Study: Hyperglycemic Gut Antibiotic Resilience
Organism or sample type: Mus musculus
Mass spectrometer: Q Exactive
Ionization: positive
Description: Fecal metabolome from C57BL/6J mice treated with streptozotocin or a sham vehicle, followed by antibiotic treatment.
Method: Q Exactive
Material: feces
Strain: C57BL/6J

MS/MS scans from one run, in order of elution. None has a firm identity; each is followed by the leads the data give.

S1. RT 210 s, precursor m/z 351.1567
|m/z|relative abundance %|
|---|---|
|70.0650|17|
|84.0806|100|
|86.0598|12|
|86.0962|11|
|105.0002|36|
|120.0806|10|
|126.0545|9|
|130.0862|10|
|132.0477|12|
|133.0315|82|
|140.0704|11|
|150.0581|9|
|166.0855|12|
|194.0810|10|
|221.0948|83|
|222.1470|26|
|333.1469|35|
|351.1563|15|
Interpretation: Mass differences fit H2O to 333.1469. Fragments with one fitting formula: 140.0704 C7H10NO2+, 130.0862 C6H12NO2+, 126.0545 C6H8NO2+, 120.0806 C8H10N+, 86.0962 C5H12N+, 86.0598 C4H8NO+, 84.0806 C5H10N+, 70.0650 C4H8N+. Commonly read as 84.0806 (lysine or pipecolate immonium), 70.0650 (proline immonium), though other structures fit. Tentative formulas, best first: C14H27N2O6S+ (score 0.08, explains 91%).

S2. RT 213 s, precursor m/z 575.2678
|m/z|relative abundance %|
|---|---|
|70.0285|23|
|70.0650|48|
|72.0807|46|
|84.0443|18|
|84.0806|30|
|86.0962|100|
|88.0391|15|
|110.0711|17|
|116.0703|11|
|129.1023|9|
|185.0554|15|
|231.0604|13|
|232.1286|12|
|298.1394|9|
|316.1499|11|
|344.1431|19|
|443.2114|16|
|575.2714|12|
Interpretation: Fragments with one fitting formula: 129.1023 C6H13N2O+, 116.0703 C5H10NO2+, 110.0711 C5H8N3+, 88.0391 C3H6NO2+, 86.0962 C5H12N+, 84.0806 C5H10N+, 84.0443 C4H6NO+, 72.0807 C4H10N+, 70.0650 C4H8N+, 70.0285 C3H4NO+. Commonly read as 110.0711 (histidine immonium), 86.0962 (leucine or isoleucine immonium), 84.0806 (lysine or pipecolate immonium), though other structures fit.

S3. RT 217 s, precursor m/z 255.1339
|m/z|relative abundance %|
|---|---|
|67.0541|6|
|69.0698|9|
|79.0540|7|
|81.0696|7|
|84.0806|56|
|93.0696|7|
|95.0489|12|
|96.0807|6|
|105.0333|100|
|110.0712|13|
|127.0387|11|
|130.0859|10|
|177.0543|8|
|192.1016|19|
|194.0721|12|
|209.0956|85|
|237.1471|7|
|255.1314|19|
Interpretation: Ion formula C12H19N2O4+; adduct and structure open. Likely class: Carboxylic acids and derivatives. A better scan would help confirm this.
Peaks:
- 67.0541: C5H7+
- 69.0698: C5H9+
- 79.0540: C6H7+
- 81.0696: C6H9+
- 84.0806: C5H10N+
- 93.0696: C7H9+
- 95.0489: C6H7O+
- 96.0807: C6H10N+
- 105.0333: C7H5O+
- 127.0387: C6H7O3+
- 130.0859: C6H12NO2+
- 177.0543: C10H9O3+ loss of C2H10N2O
- 192.1016: C11H14NO2+ loss of CH5NO2
- 255.1314: C12H19N2O4+ (precursor)
Possible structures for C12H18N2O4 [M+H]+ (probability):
- Pyridosine, Cc1cc(=O)c(O)cn1CCCCC(N)C(=O)O, p=0.05
- pyrraline, NC(CCCCn1c(C=O)ccc1CO)C(=O)O, p=0.03
- 2-acetamido-6-(5-oxo-2H-pyrrol-1-yl)hexanoic acid, CC(=O)NC(CCCCN1CC=CC1=O)C(=O)O, p=0.03
- something else, p=0.89

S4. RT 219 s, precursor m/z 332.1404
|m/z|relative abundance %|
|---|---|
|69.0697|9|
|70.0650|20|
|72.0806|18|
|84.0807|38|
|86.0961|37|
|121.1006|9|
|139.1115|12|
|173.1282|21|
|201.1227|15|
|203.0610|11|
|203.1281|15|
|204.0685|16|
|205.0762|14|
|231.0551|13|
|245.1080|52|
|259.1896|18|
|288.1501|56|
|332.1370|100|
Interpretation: Mass differences fit CO2 to 288.1501. Fragments with one fitting formula: 173.1282 C8H17N2O2+, 139.1115 C9H15O+, 121.1006 C9H13+, 86.0961 C5H12N+, 84.0807 C5H10N+, 72.0806 C4H10N+, 70.0650 C4H8N+, 69.0697 C5H9+. Commonly read as 86.0961 (leucine or isoleucine immonium), 84.0807 (lysine or pipecolate immonium), 70.0650 (proline immonium), though other structures fit.

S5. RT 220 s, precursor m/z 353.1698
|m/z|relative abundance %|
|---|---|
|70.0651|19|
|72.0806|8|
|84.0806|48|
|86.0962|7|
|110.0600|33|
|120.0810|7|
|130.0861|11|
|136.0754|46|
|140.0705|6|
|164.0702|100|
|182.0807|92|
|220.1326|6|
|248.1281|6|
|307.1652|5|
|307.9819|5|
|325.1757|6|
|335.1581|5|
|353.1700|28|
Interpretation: Best ion formula, uncertain: C17H25N2O6+. A better scan would help confirm this.
Peaks:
- 70.0651: C4H8N+
- 72.0806: C4H10N+
- 84.0806: C5H10N+
- 86.0962: C5H12N+
- 110.0600: C6H8NO+
- 120.0810: C8H10N+
- 130.0861: C6H12NO2+
- 136.0754: C8H10NO+
- 140.0705: C7H10NO2+
- 164.0702: C9H10NO2+
- 182.0807: C9H12NO3+
- 220.1326: C13H18NO2+
- 248.1281: C14H18NO3+
- 307.1652: C16H23N2O4+ loss of CH2O2
- 325.1757: C16H25N2O5+ loss of CO
- 335.1581: C17H23N2O5+ loss of H2O
- 353.1700: C17H25N2O6+ (precursor)

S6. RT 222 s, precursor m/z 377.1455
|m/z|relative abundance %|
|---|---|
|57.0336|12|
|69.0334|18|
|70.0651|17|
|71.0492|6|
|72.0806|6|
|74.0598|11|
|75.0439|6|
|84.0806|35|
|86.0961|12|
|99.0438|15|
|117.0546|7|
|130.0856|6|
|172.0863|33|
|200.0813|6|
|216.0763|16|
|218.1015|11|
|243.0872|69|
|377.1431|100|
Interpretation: Likely Riboflavin, Cc1cc2nc3c(=O)[nH]c(=O)nc-3n(CC(O)C(O)C(O)CO)c2cc1C (C17H20N4O6, [M+H]+). Likely class: Pteridines and derivatives.
Peaks:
- 57.0336: C3H5O+
- 69.0334: C4H5O+
- 70.0651: C4H8N+
- 71.0492: C4H7O+
- 72.0806: C4H10N+
- 74.0598: C3H8NO+
- 75.0439: C3H7O2+
- 84.0806: C5H10N+
- 86.0961: C5H12N+
- 99.0438: C5H7O2+
- 117.0546: C5H9O3+
- 130.0856: C6H12NO2+
- 172.0863: C10H10N3+
- 200.0813: C11H10N3O+
- 216.0763: C11H10N3O2+
- 218.1015: C9H16NO5+
- 243.0872: C12H11N4O2+ from *n1c2nc(=O)[nH]c(=O)c-2nc2cc(C)c(C)cc21
- 377.1431: C17H21N4O6+ (precursor)
Possible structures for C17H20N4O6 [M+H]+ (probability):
- Riboflavin, Cc1cc2nc3c(=O)[nH]c(=O)nc-3n(CC(O)C(O)C(O)CO)c2cc1C, p=0.85
- something else, p=0.15

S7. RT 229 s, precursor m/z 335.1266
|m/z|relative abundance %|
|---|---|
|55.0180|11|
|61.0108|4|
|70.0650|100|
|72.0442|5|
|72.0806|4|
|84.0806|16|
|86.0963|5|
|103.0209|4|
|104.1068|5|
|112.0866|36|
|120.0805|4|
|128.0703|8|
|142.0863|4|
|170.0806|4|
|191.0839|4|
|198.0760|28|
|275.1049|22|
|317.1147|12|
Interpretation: Best ion formula, uncertain: C13H23N2O6S+.
Peaks:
- 55.0180: C3H3O+
- 70.0650: C4H8N+
- 72.0442: C3H6NO+
- 72.0806: C4H10N+
- 84.0806: C5H10N+
- 86.0963: C5H12N+
- 104.1068: C5H14NO+
- 128.0703: C6H10NO2+
- 170.0806: C8H12NO3+
- 198.0760: C9H12NO4+
- 275.1049: C11H19N2O4S+ loss of C2H4O2
- 317.1147: C13H21N2O5S+ loss of H2O
Possible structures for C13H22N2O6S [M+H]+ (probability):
- CC(=O)SCCNC(=O)CCNC(=O)C(O)C(C)(C)C(=O)O (in silico), p=0.07
- CC(=O)NCCSC(=O)CCNC(=O)C(O)C(C)(C)C(=O)O (in silico), p=0.05
- something else, p=0.88

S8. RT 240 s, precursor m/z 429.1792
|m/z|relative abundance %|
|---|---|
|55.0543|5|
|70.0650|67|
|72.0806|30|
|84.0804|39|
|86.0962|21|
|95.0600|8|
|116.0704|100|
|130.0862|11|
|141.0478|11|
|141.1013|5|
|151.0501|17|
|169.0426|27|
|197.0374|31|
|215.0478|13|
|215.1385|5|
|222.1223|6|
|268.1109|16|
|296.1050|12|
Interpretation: Best ion formula, uncertain: C18H29N4O6S+.
Peaks:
- 55.0543: C4H7+
- 70.0650: C4H8N+
- 72.0806: C4H10N+
- 84.0804: C5H10N+
- 86.0962: C5H12N+
- 95.0600: C5H7N2+
- 116.0704: C5H10NO2+
- 130.0862: C6H12NO2+
- 141.0478: C6H9N2S+
- 141.1013: C7H13N2O+
- 151.0501: C7H7N2O2+
- 169.0426: C7H9N2OS+
- 215.1385: C10H19N2O3+
- 222.1223: C11H16N3O2+
- 268.1109: C12H18N3O2S+
- 296.1050: C13H18N3O3S+

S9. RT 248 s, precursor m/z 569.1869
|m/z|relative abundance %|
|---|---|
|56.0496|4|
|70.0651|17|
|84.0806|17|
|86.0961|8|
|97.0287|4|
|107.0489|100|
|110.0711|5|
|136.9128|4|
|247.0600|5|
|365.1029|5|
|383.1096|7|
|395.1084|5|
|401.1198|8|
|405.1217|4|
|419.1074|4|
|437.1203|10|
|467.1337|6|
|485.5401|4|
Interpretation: Fragments with one fitting formula: 110.0711 C5H8N3+, 107.0489 C7H7O+, 86.0961 C5H12N+, 84.0806 C5H10N+, 70.0651 C4H8N+. Commonly read as 84.0806 (lysine or pipecolate immonium), 70.0651 (proline immonium), though other structures fit.

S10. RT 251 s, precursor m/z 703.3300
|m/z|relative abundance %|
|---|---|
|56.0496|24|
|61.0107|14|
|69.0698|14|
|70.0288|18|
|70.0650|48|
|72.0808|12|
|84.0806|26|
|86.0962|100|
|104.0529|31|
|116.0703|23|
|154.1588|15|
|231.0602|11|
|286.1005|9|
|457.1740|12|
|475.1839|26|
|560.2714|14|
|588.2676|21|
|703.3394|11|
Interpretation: Fragments with one fitting formula: 154.1588 C10H20N+, 116.0703 C5H10NO2+, 86.0962 C5H12N+, 84.0806 C5H10N+, 72.0808 C4H10N+, 70.0650 C4H8N+, 70.0288 C3H4NO+, 69.0698 C5H9+, 56.0496 C3H6N+. Commonly read as 86.0962 (leucine or isoleucine immonium), 84.0806 (lysine or pipecolate immonium), 70.0650 (proline immonium), though other structures fit.

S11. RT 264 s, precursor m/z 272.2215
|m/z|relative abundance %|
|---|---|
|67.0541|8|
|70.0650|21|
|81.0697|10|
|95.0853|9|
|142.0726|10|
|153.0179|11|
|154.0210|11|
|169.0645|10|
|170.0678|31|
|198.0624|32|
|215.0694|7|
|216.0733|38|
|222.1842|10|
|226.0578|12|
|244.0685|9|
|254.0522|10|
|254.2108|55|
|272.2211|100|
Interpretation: C15H30NO3+; most likely C15H29NO3 as [M+H]+. No structure assigned.

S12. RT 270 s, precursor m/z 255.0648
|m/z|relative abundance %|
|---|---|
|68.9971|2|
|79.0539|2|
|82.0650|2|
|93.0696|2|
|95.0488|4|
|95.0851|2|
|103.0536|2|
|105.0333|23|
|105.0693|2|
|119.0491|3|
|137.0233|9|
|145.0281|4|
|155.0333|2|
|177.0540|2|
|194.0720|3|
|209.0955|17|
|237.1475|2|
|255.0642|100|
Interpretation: C15H11O4+; most likely C15H10O4 as [M+H]+. No structure assigned.
Peaks:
- 68.9971: C3HO2+
- 103.0536: C8H7+
- 105.0333: C7H5O+
- 119.0491: C8H7O+
- 137.0233: C7H5O3+
- 145.0281: C9H5O2+
- 155.0333: C7H7O4+
- 194.0720: C14H10O+•
- 255.0642: C15H11O4+ (precursor)
Possible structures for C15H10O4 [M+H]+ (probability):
- 7,4'-Dihydroxyflavone, O=c1cc(-c2ccc(O)cc2)oc2cc(O)ccc12, p=0.10
- something else, p=0.90

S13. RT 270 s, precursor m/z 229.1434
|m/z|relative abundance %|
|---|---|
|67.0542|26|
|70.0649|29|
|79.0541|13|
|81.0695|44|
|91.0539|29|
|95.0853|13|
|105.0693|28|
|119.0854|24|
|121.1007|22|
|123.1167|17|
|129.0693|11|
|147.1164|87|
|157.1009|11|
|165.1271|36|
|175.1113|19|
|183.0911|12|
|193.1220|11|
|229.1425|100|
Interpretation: Mass differences fit 2 H2O to 193.1220, 3 H2O to 175.1113, CH2O2 + H2O to 165.1271. Fragments with one fitting formula: 165.1271 C11H17O+, 123.1167 C9H15+, 121.1007 C9H13+, 95.0853 C7H11+, 81.0695 C6H9+, 79.0541 C6H7+, 70.0649 C4H8N+, 67.0542 C5H7+. Commonly read as 70.0649 (proline immonium), though other structures fit.

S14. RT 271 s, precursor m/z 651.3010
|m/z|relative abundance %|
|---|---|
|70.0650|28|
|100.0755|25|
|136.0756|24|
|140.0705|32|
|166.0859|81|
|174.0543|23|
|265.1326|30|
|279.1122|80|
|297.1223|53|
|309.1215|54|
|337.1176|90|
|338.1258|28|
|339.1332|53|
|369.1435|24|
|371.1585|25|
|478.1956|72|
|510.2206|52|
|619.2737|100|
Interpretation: C34H43N4O9+; most likely C34H42N4O9 as [M+H]+. No structure assigned. Likely class: Tetrapyrroles and derivatives.
Peaks:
- 70.0650: C4H8N+
- 100.0755: C5H10NO+
- 136.0756: C8H10NO+
- 140.0705: C7H10NO2+
- 166.0859: C9H12NO2+
- 174.0543: C10H8NO2+
- 265.1326: C17H17N2O+
- 279.1122: C17H15N2O2+
- 297.1223: C17H17N2O3+
- 309.1215: C18H17N2O3+
- 337.1176: C19H17N2O4+
- 338.1258: C19H18N2O4+•
- 339.1332: C19H19N2O4+
- 369.1435: C20H21N2O5+
- 371.1585: C20H23N2O5+
- 478.1956: C26H28N3O6+
- 510.2206: C27H32N3O7+
- 619.2737: C33H39N4O8+ loss of CH4O
Possible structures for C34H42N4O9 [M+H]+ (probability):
- COC(=O)C1C(=O)c2c([nH]c(CC3NC(=O)C(C)=C3CCO)c2C)C1c1[nH]c(CC2NC(=O)C(CCO)=C2C)c(C)c1CCC(=O)O (in silico), p=0.06
- COC(=O)C1C(=O)c2c([nH]c(Cc3[nH]c(C=O)c(C)c3CCO)c2C)C1c1[nH]c(CC2NC(=O)C(CO)C2C)c(C)c1CCC(=O)O (in silico), p=0.04
- something else, p=0.90

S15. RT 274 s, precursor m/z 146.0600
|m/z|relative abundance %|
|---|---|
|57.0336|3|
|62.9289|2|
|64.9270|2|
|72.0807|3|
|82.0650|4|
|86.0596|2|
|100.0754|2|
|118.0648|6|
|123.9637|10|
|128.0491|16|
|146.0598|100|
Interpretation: Ion formula C9H8NO+; adduct and structure open.

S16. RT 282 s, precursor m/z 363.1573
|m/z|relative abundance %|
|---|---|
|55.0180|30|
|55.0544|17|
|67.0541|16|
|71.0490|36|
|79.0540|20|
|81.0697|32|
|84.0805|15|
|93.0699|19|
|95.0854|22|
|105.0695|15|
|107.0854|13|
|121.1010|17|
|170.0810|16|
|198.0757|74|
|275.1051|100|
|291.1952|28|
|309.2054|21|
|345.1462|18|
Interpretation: Mass differences fit H2O to 345.1462. Fragments with one fitting formula: 170.0810 C8H12NO3+, 121.1010 C9H13+, 107.0854 C8H11+, 105.0695 C8H9+, 95.0854 C7H11+, 93.0699 C7H9+, 84.0805 C5H10N+, 81.0697 C6H9+, 79.0540 C6H7+, 71.0490 C4H7O+, 67.0541 C5H7+, 55.0544 C4H7+, 55.0180 C3H3O+. Commonly read as 84.0805 (lysine or pipecolate immonium), though other structures fit. Tentative formulas, best first: C15H27N2O6S+ (score 0.40, explains 86%).

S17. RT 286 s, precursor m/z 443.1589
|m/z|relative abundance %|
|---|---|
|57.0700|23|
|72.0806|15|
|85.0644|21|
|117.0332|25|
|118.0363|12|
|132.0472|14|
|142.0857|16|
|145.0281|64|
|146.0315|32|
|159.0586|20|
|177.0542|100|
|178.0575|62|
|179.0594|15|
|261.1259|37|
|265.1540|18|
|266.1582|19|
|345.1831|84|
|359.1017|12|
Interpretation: C16H32N2O8PS+; most likely C16H31N2O8PS as [M+H]+. No structure assigned. Likely class: Carboxylic acids and derivatives. A better scan would help confirm this.
Peaks:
- 57.0700: C4H9+
- 72.0806: C4H10N+
- 85.0644: C5H9O+
- 117.0332: C8H5O+
- 132.0472: C5H10NOS+
- 142.0857: C7H12NO2+
- 145.0281: C9H5O2+
- 159.0586: C6H11N2OS+
- 177.0542: C10H9O3+
- 261.1259: C11H21N2O3S+
- 265.1540: C14H21N2O3+
- 345.1831: C16H29N2O4S+ loss of H3PO4
- 359.1017: C11H24N2O7PS+ loss of C5H8O

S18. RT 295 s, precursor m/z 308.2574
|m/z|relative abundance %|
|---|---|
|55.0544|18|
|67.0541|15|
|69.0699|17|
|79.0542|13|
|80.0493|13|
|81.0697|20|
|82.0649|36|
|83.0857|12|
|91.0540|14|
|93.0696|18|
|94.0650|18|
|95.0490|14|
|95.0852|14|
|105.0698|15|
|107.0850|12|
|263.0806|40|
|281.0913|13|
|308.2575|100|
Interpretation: Ion formula C19H34NO2+; adduct and structure open. This ion alone may not settle the call.
Peaks:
- 55.0544: C4H7+
- 67.0541: C5H7+
- 69.0699: C5H9+
- 79.0542: C6H7+
- 80.0493: C5H6N+
- 81.0697: C6H9+
- 82.0649: C5H8N+
- 83.0857: C6H11+
- 91.0540: C7H7+
- 93.0696: C7H9+
- 94.0650: C6H8N+
- 95.0490: C6H7O+
- 95.0852: C7H11+
- 105.0698: C8H9+
- 107.0850: C8H11+
- 308.2575: C19H34NO2+ (precursor)

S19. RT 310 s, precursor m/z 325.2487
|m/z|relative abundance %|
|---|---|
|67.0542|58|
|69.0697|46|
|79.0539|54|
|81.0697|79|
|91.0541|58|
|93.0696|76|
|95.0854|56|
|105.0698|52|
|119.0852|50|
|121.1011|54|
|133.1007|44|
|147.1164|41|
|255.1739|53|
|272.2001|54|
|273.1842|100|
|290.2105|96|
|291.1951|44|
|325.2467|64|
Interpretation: Best ion formula, uncertain: C18H33N2O3+.
Peaks:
- 67.0542: C5H7+
- 69.0697: C5H9+
- 79.0539: C6H7+
- 81.0697: C6H9+
- 91.0541: C7H7+
- 93.0696: C7H9+
- 95.0854: C7H11+
- 105.0698: C8H9+
- 119.0852: C9H11+
- 121.1011: C9H13+
- 133.1007: C10H13+
- 147.1164: C11H15+
- 272.2001: C18H26NO+ loss of 2 H2O + NH3
- 290.2105: C18H28NO2+ loss of H2O + NH3
- 325.2467: C18H33N2O3+ (precursor)

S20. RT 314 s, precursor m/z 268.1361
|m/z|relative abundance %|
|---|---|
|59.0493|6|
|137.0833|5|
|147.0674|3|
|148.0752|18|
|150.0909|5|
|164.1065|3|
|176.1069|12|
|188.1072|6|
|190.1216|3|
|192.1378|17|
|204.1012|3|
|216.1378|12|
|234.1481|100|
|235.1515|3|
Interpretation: C14H22NO2S+; most likely C14H21NO2S as [M+H]+. No structure assigned.
Peaks:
- 59.0493: C3H7O+
- 148.0752: C9H10NO+
- 150.0909: C9H12NO+
- 176.1069: C11H14NO+ loss of C3H8OS
- 188.1072: C12H14NO+ loss of C2H8OS
- 192.1378: C12H18NO+ loss of C2H4OS
- 216.1378: C14H18NO+ loss of H4OS
- 234.1481: C14H20NO2+ loss of H2S

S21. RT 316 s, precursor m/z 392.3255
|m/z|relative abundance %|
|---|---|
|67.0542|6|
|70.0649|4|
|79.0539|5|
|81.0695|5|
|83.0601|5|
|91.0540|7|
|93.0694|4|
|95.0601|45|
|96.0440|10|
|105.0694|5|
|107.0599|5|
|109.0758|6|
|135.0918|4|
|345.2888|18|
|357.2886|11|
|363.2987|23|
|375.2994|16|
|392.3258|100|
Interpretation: Best ion formula, uncertain: C23H42N3O2+.
Peaks:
- 67.0542: C5H7+
- 70.0649: C4H8N+
- 79.0539: C6H7+
- 81.0695: C6H9+
- 83.0601: C4H7N2+
- 91.0540: C7H7+
- 93.0694: C7H9+
- 95.0601: C5H7N2+
- 96.0440: C5H6NO+
- 105.0694: C8H9+
- 107.0599: C6H7N2+
- 109.0758: C6H9N2+
- 135.0918: C8H11N2+
- 345.2888: C22H37N2O+ loss of CH5NO
- 357.2886: C23H37N2O+ loss of H2O + NH3
- 363.2987: C22H39N2O2+ loss of CH3N
- 375.2994: C23H39N2O2+ loss of NH3
- 392.3258: C23H42N3O2+ (precursor)

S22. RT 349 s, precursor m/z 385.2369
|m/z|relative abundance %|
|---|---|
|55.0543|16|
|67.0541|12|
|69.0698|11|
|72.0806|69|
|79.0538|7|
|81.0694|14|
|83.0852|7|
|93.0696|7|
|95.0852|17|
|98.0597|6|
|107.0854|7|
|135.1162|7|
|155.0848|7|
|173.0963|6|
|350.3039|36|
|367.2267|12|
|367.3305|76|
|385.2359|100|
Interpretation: Best ion formula, uncertain: C24H33O4+. This spectrum alone may not be enough to confirm it.

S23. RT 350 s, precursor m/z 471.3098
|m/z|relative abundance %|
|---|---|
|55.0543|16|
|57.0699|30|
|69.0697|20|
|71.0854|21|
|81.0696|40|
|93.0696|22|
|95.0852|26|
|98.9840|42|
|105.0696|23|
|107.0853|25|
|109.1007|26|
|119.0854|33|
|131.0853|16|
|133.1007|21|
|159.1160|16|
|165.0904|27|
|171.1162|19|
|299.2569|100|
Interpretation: Ion formula C29H43O5+; adduct and structure open. A better scan would help confirm this.
Peaks:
- 55.0543: C4H7+
- 57.0699: C4H9+
- 69.0697: C5H9+
- 71.0854: C5H11+
- 81.0696: C6H9+
- 93.0696: C7H9+
- 95.0852: C7H11+
- 105.0696: C8H9+
- 107.0853: C8H11+
- 109.1007: C8H13+
- 119.0854: C9H11+
- 131.0853: C10H11+
- 133.1007: C10H13+
- 159.1160: C12H15+
- 165.0904: C10H13O2+
- 171.1162: C13H15+
- 299.2569: C18H35O3+
Possible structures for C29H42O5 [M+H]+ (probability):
- C=C1CC2C(C)(CC1O)CC1OC(=O)C23CCC2(C)C4CC(O)C(=O)C(C)C4(C)CCC2C13C, p=0.08
- C=C1C(O)C(O)CC2(C)C1CCC1(C)C2C2OC2C23OC(=O)C4(CCC(C)(C)CC42)CCC13C, p=0.07
- C=C1CCC23CCC4(C)C5(C)CCC6C(C)(CO)C(O)CCC6(C)C5C5OC5C4(OC2=O)C3C1, p=0.07
- 19alpha-19-Hydroxy-3,11-dioxo-12-ursen-28-oic acid, CC1CCC2(C(=O)O)CCC3C(=CC(=O)C4C3(C)CCC3C(C)(C)C(=O)CCC34C)C2C1(C)O, p=0.03
- something else, p=0.75

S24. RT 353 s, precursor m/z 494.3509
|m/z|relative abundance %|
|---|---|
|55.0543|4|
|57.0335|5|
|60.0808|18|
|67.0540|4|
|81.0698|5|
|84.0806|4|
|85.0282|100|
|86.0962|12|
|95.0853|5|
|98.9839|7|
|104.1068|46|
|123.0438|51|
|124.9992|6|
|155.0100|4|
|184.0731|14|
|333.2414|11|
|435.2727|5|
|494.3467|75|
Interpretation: Fragments with one fitting formula: 123.0438 C7H7O2+, 104.1068 C5H14NO+, 95.0853 C7H11+, 86.0962 C5H12N+, 85.0282 C4H5O2+, 81.0698 C6H9+, 60.0808 C3H10N+, 57.0335 C3H5O+. Commonly read as 104.1068 (choline), 85.0282 (the acylcarnitine marker), though other structures fit.

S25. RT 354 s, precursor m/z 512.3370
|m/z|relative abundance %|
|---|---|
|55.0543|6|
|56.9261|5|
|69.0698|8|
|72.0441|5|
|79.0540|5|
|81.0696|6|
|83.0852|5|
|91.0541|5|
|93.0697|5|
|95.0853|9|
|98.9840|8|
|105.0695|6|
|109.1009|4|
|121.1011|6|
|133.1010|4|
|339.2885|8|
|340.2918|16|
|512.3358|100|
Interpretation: Best ion formula, uncertain: C31H46NO5+. This ion alone may not settle the call.
Peaks:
- 55.0543: C4H7+
- 69.0698: C5H9+
- 72.0441: C3H6NO+
- 79.0540: C6H7+
- 81.0696: C6H9+
- 83.0852: C6H11+
- 91.0541: C7H7+
- 93.0697: C7H9+
- 95.0853: C7H11+
- 105.0695: C8H9+
- 109.1009: C8H13+
- 121.1011: C9H13+
- 133.1010: C10H13+
- 339.2885: C21H39O3+
- 512.3358: C31H46NO5+ (precursor)
